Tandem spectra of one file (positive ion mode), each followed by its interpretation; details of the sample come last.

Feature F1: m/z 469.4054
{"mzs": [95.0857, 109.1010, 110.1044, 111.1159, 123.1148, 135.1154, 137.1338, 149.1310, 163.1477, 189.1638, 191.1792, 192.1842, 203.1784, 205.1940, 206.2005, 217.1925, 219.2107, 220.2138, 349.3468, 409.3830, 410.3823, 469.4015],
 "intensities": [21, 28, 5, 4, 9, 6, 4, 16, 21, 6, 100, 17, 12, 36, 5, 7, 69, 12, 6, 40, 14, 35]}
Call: Ion C32H53O2+, likely [M+H]+ of C32H52O2; structure open. Class: Prenol lipids. Elutes at 15.5 min.
Peaks: 95.0857: C7H11+; 109.1010: C8H13+; 111.1159: C8H15+; 163.1477: C12H19+; 189.1638: C14H21+; 191.1792: C14H23+; 203.1784: C15H23+; 205.1940: C15H25+; 219.2107: C16H27+; 349.3468: C24H45O+; 409.3830: C30H49+ (loss of C2H4O2); 469.4015: precursor
Chance of each structure for C32H52O2 [M+H]+: beta-amyrin acetate, CC(=O)OC1CCC2(C)C(CCC3(C)C2CC=C2C4CC(C)(C)CCC4(C)CCC23C)C1(C)C (0.05); CC(=O)OC1CCC2(C)C(CCC3(C)C2CC=C2C4C(C)C(C)CCC4(C)CCC23C)C1(C)C (0.05); not listed (0.90)

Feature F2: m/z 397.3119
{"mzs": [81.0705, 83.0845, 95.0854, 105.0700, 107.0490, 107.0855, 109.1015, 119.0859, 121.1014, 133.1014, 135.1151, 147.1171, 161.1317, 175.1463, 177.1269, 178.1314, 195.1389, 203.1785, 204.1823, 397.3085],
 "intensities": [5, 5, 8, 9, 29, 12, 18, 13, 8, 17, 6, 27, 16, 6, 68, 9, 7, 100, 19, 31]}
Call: Best ion formula, uncertain: C27H41O2+. This scan alone may not settle the call. Elutes at 15.5 min.
Peaks: 81.0705: C6H9+; 83.0845: C6H11+; 95.0854: C7H11+; 105.0700: C8H9+; 107.0490: C7H7O+; 107.0855: C8H11+; 109.1015: C8H13+; 119.0859: C9H11+; 133.1014: C10H13+; 147.1171: C11H15+; 161.1317: C12H17+; 177.1269: C12H17O+; 203.1785: C15H23+; 397.3085: precursor
Chance of each structure for C27H42O3 [M+H-H2O]+: delta7-Dafachronic acid, CC(CCCC(C)C1CCC2C3=CCC4CC(=O)CCC4(C)C3CCC21C)C(=O)O (0.15); 16-Dehydroepicalcitriol, C=C1C(=CC=C2CCCC3(C)C(C(C)CCCC(C)(C)O)=CCC23)CC(O)CC1O (0.03); not listed (0.82)

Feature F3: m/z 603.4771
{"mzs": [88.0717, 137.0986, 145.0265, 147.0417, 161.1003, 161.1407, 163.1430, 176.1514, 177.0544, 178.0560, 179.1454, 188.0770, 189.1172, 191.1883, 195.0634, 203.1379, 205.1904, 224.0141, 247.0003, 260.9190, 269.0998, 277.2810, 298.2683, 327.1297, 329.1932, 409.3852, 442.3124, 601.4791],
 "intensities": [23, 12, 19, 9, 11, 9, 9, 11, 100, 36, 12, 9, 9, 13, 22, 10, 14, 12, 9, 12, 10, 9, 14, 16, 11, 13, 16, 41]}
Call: Best ion formula, uncertain: C36H63N2O5+. This ion alone may not settle the call. Elutes at 15.6 min.

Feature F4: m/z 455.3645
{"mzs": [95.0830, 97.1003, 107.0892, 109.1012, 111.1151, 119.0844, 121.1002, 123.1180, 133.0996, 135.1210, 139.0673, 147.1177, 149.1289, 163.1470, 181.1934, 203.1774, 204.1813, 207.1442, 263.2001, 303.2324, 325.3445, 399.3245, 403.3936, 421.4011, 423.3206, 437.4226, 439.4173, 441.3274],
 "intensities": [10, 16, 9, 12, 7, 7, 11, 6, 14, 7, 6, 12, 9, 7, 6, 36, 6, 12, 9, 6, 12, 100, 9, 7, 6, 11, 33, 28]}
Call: Best ion formula, uncertain: C29H47N2O2+. Elutes at 15.6 min.

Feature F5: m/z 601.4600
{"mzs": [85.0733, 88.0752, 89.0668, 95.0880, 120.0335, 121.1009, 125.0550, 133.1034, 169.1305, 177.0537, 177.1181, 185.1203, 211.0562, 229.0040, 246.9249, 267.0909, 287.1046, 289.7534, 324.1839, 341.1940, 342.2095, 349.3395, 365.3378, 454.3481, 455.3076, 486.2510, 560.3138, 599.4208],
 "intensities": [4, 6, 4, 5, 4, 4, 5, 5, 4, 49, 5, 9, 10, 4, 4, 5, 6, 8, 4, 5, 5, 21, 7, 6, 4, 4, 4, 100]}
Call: Ion formula C36H61N2O5+; adduct and structure open. This ion alone may not settle the call. Elutes at 15.7 min.

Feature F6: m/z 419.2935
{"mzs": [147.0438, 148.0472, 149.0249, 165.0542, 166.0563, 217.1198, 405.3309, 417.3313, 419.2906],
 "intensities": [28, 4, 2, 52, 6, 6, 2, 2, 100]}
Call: Best ion formula, uncertain: C27H40NaO2+. This ion alone may not settle the call. Elutes at 15.7 min.

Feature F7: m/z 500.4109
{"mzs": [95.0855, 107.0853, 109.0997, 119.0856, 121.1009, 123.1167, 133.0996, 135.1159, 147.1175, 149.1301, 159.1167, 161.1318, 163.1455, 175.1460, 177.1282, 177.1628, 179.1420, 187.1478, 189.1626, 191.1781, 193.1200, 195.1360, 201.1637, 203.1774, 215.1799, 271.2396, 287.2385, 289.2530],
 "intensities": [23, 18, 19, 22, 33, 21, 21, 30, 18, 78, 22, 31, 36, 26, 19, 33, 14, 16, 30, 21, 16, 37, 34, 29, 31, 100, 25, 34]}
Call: Ion C32H54NO3+, likely [M+NH4]+ of C32H50O3; structure open. Elutes at 15.8 min.
Peaks: 95.0855: C7H11+; 107.0853: C8H11+; 119.0856: C9H11+; 159.1167: C12H15+; 161.1318: C12H17+; 177.1628: C13H21+; 179.1420: C12H19O+; 187.1478: C14H19+; 189.1626: C14H21+; 191.1781: C14H23+; 201.1637: C15H21+; 215.1799: C16H23+; 271.2396: C20H31+; 289.2530: C20H33O+

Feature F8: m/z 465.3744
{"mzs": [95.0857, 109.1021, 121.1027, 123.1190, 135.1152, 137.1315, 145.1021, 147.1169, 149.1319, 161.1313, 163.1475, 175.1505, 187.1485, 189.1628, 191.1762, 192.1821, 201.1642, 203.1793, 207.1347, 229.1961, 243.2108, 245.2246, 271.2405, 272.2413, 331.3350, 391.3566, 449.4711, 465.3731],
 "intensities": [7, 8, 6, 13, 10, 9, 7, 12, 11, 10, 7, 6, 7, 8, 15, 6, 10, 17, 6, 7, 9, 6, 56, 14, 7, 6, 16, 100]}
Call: Best ion formula, uncertain: C32H49O2+. Elutes at 15.9 min.
Peaks: 95.0857: C7H11+; 137.1315: C10H17+; 147.1169: C11H15+; 161.1313: C12H17+; 163.1475: C12H19+; 187.1485: C14H19+; 189.1628: C14H21+; 203.1793: C15H23+; 243.2108: C18H27+; 245.2246: C18H29+; 271.2405: C20H31+; 331.3350: C24H43+; 465.3731: precursor

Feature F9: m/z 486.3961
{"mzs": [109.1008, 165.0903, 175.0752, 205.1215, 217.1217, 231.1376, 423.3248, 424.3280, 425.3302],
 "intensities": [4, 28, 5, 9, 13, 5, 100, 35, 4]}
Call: Best ion formula, uncertain: C31H52NO3+. This ion alone may not settle the call. Elutes at 16.0 min.
Peaks: 109.1008: C8H13+; 165.0903: C10H13O2+; 175.0752: C11H11O2+; 205.1215: C13H17O2+; 217.1217: C14H17O2+; 231.1376: C15H19O2+; 423.3248: C29H43O2+ (loss of C2H9NO)

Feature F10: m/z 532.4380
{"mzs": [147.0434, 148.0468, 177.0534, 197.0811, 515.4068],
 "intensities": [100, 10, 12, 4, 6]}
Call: Best ion formula, uncertain: C33H58NO4+. Elutes at 16.1 min.
Peaks: 147.0434: C9H7O2+; 177.0534: C10H9O3+; 197.0811: C10H13O4+; 515.4068: C33H55O4+ (loss of NH3)

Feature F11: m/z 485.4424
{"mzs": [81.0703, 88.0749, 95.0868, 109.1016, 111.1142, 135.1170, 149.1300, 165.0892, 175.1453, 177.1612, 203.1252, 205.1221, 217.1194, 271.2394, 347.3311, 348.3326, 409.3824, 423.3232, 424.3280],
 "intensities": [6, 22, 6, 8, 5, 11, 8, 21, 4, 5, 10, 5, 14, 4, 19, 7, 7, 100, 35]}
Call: Fragments with one fitting formula: 109.1016 C8H13+, 88.0749 C4H10NO+, 81.0703 C6H9+. No formula scored well. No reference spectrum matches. Elutes at 16.2 min.

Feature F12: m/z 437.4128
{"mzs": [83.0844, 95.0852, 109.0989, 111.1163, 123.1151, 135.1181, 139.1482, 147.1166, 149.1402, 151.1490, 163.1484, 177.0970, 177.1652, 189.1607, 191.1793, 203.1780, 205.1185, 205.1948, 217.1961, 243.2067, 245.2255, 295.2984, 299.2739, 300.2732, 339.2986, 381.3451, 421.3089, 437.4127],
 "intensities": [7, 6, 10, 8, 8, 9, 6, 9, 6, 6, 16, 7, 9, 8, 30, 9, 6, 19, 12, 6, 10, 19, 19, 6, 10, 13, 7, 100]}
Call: Fragments with one fitting formula: 163.1484 C12H19+, 147.1166 C11H15+, 139.1482 C10H19+, 111.1163 C8H15+, 95.0852 C7H11+, 83.0844 C6H11+. Formula candidates: C27H53N2O2+ (54% of fragment height). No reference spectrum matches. Elutes at 16.2 min.

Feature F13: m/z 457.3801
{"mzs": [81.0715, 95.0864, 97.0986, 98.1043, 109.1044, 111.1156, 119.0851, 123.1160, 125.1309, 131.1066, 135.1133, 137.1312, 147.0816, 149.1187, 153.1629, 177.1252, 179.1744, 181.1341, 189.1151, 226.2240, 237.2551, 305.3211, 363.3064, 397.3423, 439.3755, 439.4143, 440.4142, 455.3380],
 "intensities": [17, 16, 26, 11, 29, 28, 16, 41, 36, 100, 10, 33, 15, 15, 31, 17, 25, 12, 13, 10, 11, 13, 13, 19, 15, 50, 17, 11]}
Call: Fragments with one fitting formula: 153.1629 C11H21+, 137.1312 C10H17+, 131.1066 C7H15O2+, 119.0851 C9H11+, 111.1156 C8H15+. No formula scored well. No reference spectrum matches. Elutes at 16.2 min.

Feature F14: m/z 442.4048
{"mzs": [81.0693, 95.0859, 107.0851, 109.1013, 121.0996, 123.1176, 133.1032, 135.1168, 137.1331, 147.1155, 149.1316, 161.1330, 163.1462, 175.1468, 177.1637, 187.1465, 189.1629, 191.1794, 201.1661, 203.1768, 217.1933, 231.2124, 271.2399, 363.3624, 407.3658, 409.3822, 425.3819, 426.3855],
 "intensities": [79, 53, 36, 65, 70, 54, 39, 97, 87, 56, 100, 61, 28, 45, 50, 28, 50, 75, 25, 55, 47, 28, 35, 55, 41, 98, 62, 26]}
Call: Best ion formula, uncertain: C30H52NO+. Elutes at 16.2 min.
Peaks: 81.0693: C6H9+; 95.0859: C7H11+; 107.0851: C8H11+; 109.1013: C8H13+; 147.1155: C11H15+; 175.1468: C13H19+; 177.1637: C13H21+; 187.1465: C14H19+; 189.1629: C14H21+; 191.1794: C14H23+; 217.1933: C16H25+; 271.2399: C20H31+; 363.3624: C25H47O+ (loss of C5H5N); 407.3658: C30H47+ (loss of H2O + NH3)

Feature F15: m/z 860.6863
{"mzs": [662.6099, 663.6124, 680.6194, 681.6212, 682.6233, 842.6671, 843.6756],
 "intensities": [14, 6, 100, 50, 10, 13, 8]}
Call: Tentatively the lipid HexCer 42:1;O5 (C48H93NO11, [M+H]+). Elutes at 16.2 min.
Peaks: 680.6194: C42H82NO5+; 842.6671: C48H92NO10+ (loss of H2O)

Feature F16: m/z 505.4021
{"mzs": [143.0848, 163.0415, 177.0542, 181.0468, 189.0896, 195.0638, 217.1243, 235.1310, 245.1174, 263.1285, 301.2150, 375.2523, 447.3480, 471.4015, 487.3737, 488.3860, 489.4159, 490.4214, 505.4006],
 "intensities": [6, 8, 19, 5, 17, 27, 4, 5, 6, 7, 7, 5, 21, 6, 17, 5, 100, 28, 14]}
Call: Ion formula C30H53N2O4+; adduct and structure open. This ion alone may not settle the call. Some main peaks are unassigned, so the spectrum may be mixed. Elutes at 16.3 min.

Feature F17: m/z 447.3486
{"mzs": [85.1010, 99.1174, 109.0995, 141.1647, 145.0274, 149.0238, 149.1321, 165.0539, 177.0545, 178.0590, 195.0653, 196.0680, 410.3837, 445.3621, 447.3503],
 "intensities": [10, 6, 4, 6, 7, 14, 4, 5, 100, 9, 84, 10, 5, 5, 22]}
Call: Ion C28H47O4+, likely [M+H]+ of C28H46O4; structure open. Elutes at 16.3 min.
Peaks: 85.1010: C6H13+; 99.1174: C7H15+; 145.0274: C9H5O2+; 165.0539: C9H9O3+; 177.0545: C10H9O3+; 195.0653: C10H11O4+; 447.3503: precursor
Chance of each structure for C28H46O4 [M+H]+: octadecyl (E)-3-(4-hydroxy-3-methoxyphenyl)prop-2-enoate, CCCCCCCCCCCCCCCCCCOC(=O)C=Cc1ccc(O)c(OC)c1 (0.14); COc1cc(C=CC(=O)OCCCCCCCCCCCCCCCC(C)C)ccc1O (0.08); not listed (0.78)

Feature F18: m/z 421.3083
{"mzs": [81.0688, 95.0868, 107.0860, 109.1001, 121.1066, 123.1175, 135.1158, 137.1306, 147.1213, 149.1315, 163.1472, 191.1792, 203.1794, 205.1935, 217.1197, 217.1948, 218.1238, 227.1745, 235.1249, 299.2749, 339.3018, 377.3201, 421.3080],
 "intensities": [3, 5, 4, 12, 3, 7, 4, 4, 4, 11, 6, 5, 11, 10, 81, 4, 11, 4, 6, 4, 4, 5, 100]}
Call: Ion C27H42NaO2+, likely [M+Na]+ of C27H42O2; structure open. This ion alone may not settle the call. Elutes at 16.3 min.
Peaks: 81.0688: C6H9+; 107.0860: C8H11+; 109.1001: C8H13+; 163.1472: C12H19+; 191.1792: C14H23+; 203.1794: C15H23+; 205.1935: C15H25+; 217.1197: C12H18NaO2+; 217.1948: C16H25+

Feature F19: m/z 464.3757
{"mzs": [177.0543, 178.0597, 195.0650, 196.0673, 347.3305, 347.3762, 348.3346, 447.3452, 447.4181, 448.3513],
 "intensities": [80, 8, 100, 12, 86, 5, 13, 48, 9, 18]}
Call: [M+NH4]+ of C28H46O4; a weak lead is octadecyl (E)-3-(4-hydroxy-3-methoxyphenyl)prop-2-enoate, CCCCCCCCCCCCCCCCCCOC(=O)C=Cc1ccc(O)c(OC)c1 or something close to it. Elutes at 16.3 min.
Peaks: 177.0543: C10H9O3+; 195.0650: C10H11O4+; 347.3305: C24H43O+; 447.3452: C28H47O4+ (loss of NH3)
Chance of each structure for C28H46O4 [M+NH4]+: octadecyl (E)-3-(4-hydroxy-3-methoxyphenyl)prop-2-enoate, CCCCCCCCCCCCCCCCCCOC(=O)C=Cc1ccc(O)c(OC)c1 (0.23); COc1cc(C=CC(=O)OCCCCCCCCCCCCCCCC(C)C)ccc1O (0.08); not listed (0.69)

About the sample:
Organism: Euphorbia hirta
MS platform: Maxis II q-TOF
Preparation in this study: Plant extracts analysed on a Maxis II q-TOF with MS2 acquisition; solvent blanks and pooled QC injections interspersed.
Run details: material: stem
Data set: Various plant parts
